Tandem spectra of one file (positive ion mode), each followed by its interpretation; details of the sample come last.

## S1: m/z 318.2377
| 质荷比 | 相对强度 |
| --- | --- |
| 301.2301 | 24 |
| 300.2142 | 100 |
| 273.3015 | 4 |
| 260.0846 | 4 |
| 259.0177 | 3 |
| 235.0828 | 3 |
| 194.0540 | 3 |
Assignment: Ion formula probably C18H33NNaO2+. This ion alone may not settle the call. Eluted at 688 s.

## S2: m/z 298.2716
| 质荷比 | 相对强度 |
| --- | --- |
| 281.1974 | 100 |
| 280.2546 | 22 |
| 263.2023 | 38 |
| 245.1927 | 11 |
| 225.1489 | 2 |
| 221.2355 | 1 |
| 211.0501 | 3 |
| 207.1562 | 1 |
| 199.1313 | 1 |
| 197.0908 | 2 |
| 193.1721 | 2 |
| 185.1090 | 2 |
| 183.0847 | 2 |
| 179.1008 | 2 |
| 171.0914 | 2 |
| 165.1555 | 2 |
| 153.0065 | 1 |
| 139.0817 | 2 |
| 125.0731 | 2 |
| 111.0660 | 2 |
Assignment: Ion formula probably C18H36NO2+. This scan alone may not settle the call. Some main peaks are unassigned, so the spectrum may be mixed. Eluted at 599 s.

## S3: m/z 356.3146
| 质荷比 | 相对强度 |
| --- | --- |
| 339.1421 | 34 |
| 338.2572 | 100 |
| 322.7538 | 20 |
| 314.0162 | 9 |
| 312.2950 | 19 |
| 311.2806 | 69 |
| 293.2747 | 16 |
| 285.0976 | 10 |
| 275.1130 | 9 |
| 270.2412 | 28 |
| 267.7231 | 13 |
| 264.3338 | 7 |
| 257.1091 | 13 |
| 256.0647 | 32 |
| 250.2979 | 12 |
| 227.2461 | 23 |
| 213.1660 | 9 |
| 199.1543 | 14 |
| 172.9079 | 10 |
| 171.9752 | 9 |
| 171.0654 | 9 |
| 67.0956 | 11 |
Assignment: Ion formula probably C21H42NO3+. Some main peaks are unassigned, so the spectrum may be mixed. Eluted at 645 s.

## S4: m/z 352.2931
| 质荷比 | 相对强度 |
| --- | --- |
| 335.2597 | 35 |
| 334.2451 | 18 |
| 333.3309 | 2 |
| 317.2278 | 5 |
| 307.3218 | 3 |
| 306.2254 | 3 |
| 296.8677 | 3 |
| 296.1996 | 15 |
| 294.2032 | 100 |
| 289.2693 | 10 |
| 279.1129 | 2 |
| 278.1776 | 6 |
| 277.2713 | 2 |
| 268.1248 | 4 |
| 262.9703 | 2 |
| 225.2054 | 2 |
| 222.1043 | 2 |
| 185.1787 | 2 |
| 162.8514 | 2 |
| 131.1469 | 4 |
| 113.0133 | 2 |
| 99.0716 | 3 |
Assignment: Ion formula probably C20H38N3O2+. This scan alone may not settle the call. Some main peaks are unassigned, so the spectrum may be mixed. Eluted at 683 s.

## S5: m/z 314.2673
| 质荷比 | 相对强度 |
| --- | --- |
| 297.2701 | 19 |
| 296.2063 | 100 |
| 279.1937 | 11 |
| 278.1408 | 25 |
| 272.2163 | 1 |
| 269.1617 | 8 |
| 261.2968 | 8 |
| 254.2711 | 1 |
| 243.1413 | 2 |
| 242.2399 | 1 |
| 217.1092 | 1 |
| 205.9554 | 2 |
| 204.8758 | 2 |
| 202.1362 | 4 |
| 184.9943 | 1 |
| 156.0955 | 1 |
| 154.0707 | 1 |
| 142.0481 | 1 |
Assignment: Ion formula probably C18H36NO3+. Some main peaks are unassigned, so the spectrum may be mixed. Eluted at 566 s.

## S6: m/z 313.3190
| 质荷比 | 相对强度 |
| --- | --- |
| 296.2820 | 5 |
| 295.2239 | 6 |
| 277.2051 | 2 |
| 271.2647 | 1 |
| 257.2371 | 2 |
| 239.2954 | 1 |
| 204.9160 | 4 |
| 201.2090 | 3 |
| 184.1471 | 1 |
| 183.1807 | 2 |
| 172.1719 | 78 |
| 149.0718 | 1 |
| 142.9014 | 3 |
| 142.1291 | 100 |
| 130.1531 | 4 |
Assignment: Ion formula C19H41N2O+; adduct and structure open. This scan alone may not settle the call. Some main peaks are unassigned, so the spectrum may be mixed. Eluted at 684 s.

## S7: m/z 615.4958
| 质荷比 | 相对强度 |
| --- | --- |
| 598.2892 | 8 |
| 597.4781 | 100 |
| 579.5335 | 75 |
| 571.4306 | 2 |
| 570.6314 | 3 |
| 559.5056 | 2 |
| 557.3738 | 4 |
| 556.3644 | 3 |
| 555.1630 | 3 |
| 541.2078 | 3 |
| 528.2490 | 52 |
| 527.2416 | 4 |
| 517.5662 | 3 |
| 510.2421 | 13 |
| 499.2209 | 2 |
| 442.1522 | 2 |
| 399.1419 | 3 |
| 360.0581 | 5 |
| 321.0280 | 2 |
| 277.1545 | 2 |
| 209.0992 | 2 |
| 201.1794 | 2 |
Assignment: Ion formula probably C39H67O5+. Some main peaks are unassigned, so the spectrum may be mixed. Eluted at 646 s.

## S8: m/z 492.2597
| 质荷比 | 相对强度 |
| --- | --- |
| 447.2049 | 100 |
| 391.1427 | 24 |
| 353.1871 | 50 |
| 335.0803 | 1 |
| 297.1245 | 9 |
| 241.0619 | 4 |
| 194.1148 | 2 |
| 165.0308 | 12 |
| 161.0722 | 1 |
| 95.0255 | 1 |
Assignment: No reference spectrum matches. Ranked ion formulas (unconfirmed): C23H44NO6P2+ (100% of fragment height). Losses from the precursor: C2H7N to 447.2049. Eluted at 594 s.

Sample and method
Organism: Mus musculus
Instrument: LTQ Orbitrap Velos
Time: 1 days
Extract: MPLEx chloroform/methanol, lipid phase
Strain: C57BL/6J
Treatment: wild-type West Nile virus
Method: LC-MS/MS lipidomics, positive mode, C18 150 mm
Material: brain cortex
Study: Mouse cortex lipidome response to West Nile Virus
